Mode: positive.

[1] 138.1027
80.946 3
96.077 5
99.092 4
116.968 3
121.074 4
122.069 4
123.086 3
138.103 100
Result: Best ion formula, uncertain: C7H12N3+. Eluted at 14.5 min.

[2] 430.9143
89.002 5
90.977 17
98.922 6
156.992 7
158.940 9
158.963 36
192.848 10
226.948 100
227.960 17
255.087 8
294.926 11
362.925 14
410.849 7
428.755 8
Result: Reads as inorganic or metal-containing ion. Eluted at 14.5 min.

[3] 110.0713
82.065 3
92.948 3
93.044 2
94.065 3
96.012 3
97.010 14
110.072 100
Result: Best ion formula, uncertain: C5H8N3+. Eluted at 14.5 min.

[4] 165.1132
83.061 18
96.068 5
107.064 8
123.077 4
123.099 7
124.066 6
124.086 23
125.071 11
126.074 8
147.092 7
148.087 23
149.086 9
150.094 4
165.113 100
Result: Ion formula C8H13N4+; adduct and structure open. A better scan would help confirm this. Eluted at 14.5 min.
Fragment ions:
- 83.061 = C4H7N2+ loss of C4H6N2
- 124.086 = C6H10N3+ loss of C2H3N
- 148.087 = C8H10N3+ loss of NH3
- 165.113 = C8H13N4+ precursor

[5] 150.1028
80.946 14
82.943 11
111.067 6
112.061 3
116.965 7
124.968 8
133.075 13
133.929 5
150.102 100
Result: Best ion formula, uncertain: C8H12N3+. A better scan would help confirm this. Eluted at 14.5 min.

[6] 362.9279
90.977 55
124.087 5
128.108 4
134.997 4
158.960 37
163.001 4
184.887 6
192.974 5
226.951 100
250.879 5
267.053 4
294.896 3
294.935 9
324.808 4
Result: Reads as inorganic or metal-containing ion. Eluted at 14.5 min.

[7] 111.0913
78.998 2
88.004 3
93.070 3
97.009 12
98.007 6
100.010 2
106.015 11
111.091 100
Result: Best ion formula, uncertain: C6H11N2+. A better scan would help confirm this. Eluted at 14.5 min.

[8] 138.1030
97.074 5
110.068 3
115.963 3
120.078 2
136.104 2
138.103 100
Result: Ion formula C7H12N3+; adduct and structure open. A better scan would help confirm this. Eluted at 14.5 min.

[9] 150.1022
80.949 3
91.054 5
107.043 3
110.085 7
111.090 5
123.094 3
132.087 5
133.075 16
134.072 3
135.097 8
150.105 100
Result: Losses from the precursor: NH3 to 133.075. Fragments with one fitting formula: 91.054 C7H7+. Often a marker: 91.054 (benzyl or tropylium); isomers are possible. No confident formula. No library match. Eluted at 14.5 min.

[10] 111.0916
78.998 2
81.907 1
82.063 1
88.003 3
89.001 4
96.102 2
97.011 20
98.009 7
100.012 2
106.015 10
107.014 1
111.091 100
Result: Best ion formula, uncertain: C6H11N2+. A better scan would help confirm this. Eluted at 14.5 min.

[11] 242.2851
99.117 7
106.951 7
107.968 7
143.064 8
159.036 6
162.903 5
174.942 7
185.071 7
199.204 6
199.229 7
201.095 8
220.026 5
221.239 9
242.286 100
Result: Best ion formula, uncertain: C16H36N+. A better scan would help confirm this. Eluted at 14.5 min.

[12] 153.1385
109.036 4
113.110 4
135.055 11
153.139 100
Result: Best ion formula, uncertain: C9H17N2+. Eluted at 14.5 min.

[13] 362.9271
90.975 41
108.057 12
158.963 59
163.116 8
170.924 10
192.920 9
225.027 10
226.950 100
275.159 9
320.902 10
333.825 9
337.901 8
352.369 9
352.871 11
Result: Reads as inorganic or metal-containing ion. A better scan would help confirm this. Eluted at 14.5 min.

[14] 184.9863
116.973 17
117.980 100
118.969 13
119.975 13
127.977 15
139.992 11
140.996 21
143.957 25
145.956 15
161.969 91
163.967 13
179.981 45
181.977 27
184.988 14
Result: Reads as inorganic or metal-containing ion. Eluted at 14.6 min.

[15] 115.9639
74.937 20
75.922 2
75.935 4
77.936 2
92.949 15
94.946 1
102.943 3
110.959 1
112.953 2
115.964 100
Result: Reads as inorganic or metal-containing ion. Eluted at 14.6 min.

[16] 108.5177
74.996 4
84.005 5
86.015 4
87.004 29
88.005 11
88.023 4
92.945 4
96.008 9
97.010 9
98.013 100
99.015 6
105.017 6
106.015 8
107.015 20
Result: No confident formula. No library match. Eluted at 14.6 min.

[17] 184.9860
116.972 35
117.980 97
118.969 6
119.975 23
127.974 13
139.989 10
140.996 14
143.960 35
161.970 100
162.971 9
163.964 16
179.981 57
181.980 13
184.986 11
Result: Reads as inorganic or metal-containing ion. Eluted at 14.6 min.

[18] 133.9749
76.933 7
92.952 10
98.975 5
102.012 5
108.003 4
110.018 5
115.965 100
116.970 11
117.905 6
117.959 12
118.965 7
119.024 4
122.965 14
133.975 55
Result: Reads as inorganic or metal-containing ion. Eluted at 14.6 min.

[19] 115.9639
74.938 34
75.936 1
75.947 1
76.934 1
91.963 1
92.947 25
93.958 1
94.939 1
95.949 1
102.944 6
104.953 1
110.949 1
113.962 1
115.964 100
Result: Reads as inorganic or metal-containing ion. Eluted at 14.6 min.

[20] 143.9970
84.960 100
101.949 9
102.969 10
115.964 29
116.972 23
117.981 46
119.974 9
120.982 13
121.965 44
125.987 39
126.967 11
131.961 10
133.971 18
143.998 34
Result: Reads as inorganic or metal-containing ion. Eluted at 14.6 min.

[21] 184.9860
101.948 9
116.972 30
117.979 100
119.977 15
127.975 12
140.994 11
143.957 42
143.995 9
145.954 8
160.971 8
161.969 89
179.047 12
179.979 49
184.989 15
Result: Reads as inorganic or metal-containing ion. Eluted at 14.6 min.

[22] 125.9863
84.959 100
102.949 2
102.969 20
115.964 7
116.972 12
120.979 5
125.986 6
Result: Reads as inorganic or metal-containing ion. Eluted at 14.6 min.

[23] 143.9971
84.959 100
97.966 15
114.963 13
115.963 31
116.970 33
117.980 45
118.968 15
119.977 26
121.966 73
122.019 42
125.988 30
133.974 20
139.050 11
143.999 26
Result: Reads as inorganic or metal-containing ion. Eluted at 14.6 min.

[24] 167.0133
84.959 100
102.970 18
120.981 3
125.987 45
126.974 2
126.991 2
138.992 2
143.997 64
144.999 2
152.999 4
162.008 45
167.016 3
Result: Reads as inorganic or metal-containing ion. Eluted at 14.6 min.

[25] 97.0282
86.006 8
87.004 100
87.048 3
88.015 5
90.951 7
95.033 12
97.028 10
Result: Best ion formula, uncertain: C5H5O2+. A better scan would help confirm this. Much of the strong signal is not assigned to this ion. Eluted at 14.6 min.

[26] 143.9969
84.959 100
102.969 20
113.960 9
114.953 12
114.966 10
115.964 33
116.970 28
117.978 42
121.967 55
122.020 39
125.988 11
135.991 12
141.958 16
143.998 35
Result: Reads as inorganic or metal-containing ion. Eluted at 14.7 min.

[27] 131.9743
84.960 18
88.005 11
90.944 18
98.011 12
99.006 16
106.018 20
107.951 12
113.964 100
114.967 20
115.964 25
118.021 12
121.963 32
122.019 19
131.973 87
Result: Likely iron adduct ion: FeC2H6NO2+. A better scan would help confirm this. Eluted at 14.7 min.

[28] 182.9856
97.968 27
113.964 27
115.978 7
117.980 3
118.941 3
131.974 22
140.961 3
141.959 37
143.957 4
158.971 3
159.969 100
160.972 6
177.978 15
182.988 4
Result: Reads as inorganic or metal-containing ion. Eluted at 14.7 min.

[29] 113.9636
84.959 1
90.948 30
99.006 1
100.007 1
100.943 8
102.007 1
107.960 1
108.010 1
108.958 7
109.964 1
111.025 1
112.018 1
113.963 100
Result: Reads as inorganic or metal-containing ion. Eluted at 14.7 min.

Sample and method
Organism: Citrus sinensis
Instrument: maXis 4G
Preparation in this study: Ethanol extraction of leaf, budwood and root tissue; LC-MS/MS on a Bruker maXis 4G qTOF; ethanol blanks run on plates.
Sample metadata: genotype: rootstock Sour Orange; health: Survivor; strain: Parson Brown scion; extract: ethanol; material: Leaf; setting: orchard grove; disease rating: 2.5
Data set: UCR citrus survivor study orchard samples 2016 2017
